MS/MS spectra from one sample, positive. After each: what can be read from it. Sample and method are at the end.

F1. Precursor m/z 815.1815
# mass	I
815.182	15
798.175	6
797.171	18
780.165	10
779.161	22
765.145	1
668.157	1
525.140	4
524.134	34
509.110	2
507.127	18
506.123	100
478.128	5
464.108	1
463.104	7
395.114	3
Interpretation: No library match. No formula scored well. Mass differences fit H2O to 797.171, 2 H2O to 779.161. tR 6.4 min.

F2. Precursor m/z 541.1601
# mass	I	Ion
541.159	29	C30H25N2O8+ (precursor)
526.109	1
525.104	2
524.144	11
523.149	45	C30H23N2O7+ (loss of H2O)
522.118	6
508.101	2
506.138	21
505.139	100	C30H21N2O6+ (loss of 2 H2O)
499.301	3
499.066	1
495.129	2
494.123	2
490.113	2
480.102	2
477.143	4	C29H21N2O5+ (loss of CH2O2 + H2O)
473.112	1
462.121	2
445.117	1
394.130	2
247.094	2
150.065	1
Interpretation: Ion formula probably C30H25N2O8+. Estimated probability 0.69. tR 7.2 min.

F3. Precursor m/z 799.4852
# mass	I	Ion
508.101	7
400.247	20	C24H34NO4+
382.237	22	C24H32NO3+
332.185	5	C19H26NO4+
302.174	5	C18H24NO3+
202.167	10
201.164	100	C15H21+
200.092	5	C9H14NO4+
196.097	13	C10H14NO3+
184.073	6
182.081	5	C9H12NO3+
159.117	8	C12H15+
145.101	21	C11H13+
133.101	4	C10H13+
131.085	6	C10H11+
119.085	4	C9H11+
107.085	12	C8H11+
105.070	15	C8H9+
95.085	5	C7H11+
93.070	4	C7H9+
81.070	7	C6H9+
79.054	5	C6H7+
Interpretation: Ion formula probably C48H67N2O8+. Estimated probability 0.63. tR 7.3 min.
Possible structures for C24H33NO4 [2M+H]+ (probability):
  CC=CC=CC1C=CC2CC(C)CCC2C1(C)C(=O)c1c(O)[nH]c(C(C)O)c1O, p=0.30
  CC=CC=CC1C=CC2CC(C)CCC2C1(C)C(O)=C1C(=O)C(CO)N(C)C1=O, p=0.18
  none of these, p=0.52

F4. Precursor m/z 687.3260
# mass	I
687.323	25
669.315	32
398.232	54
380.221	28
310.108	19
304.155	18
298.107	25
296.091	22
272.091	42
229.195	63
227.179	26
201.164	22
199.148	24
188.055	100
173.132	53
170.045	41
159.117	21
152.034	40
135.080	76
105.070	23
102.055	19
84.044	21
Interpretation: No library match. Formula candidates: C39H47N2O9+ (100% of fragment height). Top candidate: [M+H]+ of C39H46N2O9. If C39H47N2O9+: main product ions: 669.315 C39H45N2O8+, 398.232 C24H32NO4+, 380.221 C24H30NO3+, 310.108 C18H16NO4+, 298.107 C17H16NO4+, 296.091 C17H14NO4+, 272.091 C15H14NO4+, 229.195 C17H25+, 227.179 C17H23+, 201.164 C15H21+, 199.148 C15H19+, 188.055 C7H10NO5+, 173.132 C13H17+, 170.045 C7H8NO4+, 159.117 C12H15+, 152.034 C7H6NO3+, 135.080 C9H11O+, 105.070 C8H9+, 102.055 C4H8NO2+, 84.044 C4H6NO+. Mass differences fit H2O to 669.315. tR 7.4 min.

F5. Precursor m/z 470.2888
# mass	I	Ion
429.299	2
333.242	1
305.157	9
304.154	79	C17H22NO4+
287.147	4
286.143	36	C17H20NO3+
269.136	8
268.133	82	C17H18NO2+
240.138	7	C16H18NO+
219.121	8
218.117	100	C13H16NO2+
212.070	2
201.110	3
200.107	41	C13H14NO+
200.071	1
198.054	1
158.059	1
69.070	1
Interpretation: Ion formula probably C28H40NO5+. Estimated probability 0.51. tR 7.6 min.

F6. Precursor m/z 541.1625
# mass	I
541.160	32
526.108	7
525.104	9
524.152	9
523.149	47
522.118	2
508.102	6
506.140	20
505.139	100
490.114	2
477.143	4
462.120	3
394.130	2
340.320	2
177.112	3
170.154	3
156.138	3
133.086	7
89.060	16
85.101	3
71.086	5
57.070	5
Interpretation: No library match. No formula scored well. Small ions: 133.086 C6H13O3+, 89.060 C4H9O2+. tR 8.0 min.

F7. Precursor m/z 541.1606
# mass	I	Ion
541.159	47	C30H25N2O8+ (precursor)
525.103	1
524.151	9
523.149	55	C30H23N2O7+ (loss of H2O)
506.141	16
505.139	100	C30H21N2O6+ (loss of 2 H2O)
499.067	3
490.114	2
477.145	3
462.121	3
394.132	2
340.319	2
282.133	9
264.123	9
233.045	2
192.142	3
190.126	2
185.176	2
184.173	1
171.161	2
170.157	2
156.141	2
Interpretation: Ion formula probably C30H25N2O8+. Estimated probability 0.69. tR 8.6 min.

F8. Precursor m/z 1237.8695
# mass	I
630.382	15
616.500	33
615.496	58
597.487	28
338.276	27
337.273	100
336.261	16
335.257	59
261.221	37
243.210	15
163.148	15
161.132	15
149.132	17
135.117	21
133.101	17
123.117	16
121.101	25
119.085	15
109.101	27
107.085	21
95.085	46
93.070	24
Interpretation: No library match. No formula scored well. Small ions: 163.148 C12H19+, 161.132 C12H17+, 149.132 C11H17+, 135.117 C10H15+, 133.101 C10H13+, 123.117 C9H15+, 121.101 C9H13+, 119.085 C9H11+, 109.101 C8H13+, 107.085 C8H11+, 95.085 C7H11+, 93.070 C7H9+. tR 9.3 min.

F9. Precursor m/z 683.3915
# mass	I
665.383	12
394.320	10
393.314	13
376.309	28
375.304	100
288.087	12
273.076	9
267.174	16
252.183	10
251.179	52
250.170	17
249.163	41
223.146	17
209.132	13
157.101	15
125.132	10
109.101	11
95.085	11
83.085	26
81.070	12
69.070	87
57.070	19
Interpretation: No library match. No formula scored well. Small ions: 157.101 C12H13+, 125.132 C9H17+, 109.101 C8H13+, 95.085 C7H11+, 83.085 C6H11+, 81.070 C6H9+, 69.070 C5H9+, 57.070 C4H9+. tR 9.5 min.

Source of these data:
Species: Alternaria
MS platform: Q Exactive
This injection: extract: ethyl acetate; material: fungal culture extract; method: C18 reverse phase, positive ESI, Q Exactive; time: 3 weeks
Study: Chemical and Genetic Fungal Diversity
